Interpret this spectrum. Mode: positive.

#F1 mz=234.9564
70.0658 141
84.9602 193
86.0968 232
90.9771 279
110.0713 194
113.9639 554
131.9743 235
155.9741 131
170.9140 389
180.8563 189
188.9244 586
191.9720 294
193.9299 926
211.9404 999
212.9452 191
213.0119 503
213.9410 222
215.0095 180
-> Likely inorganic or metal-containing ion. RT = 40 s

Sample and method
Acquired on: Q Exactive HF
Run type: blank
Project: Tuebingen Forest Soil Meta-Metabolome
Tags: Soil, Meta-Metabolome
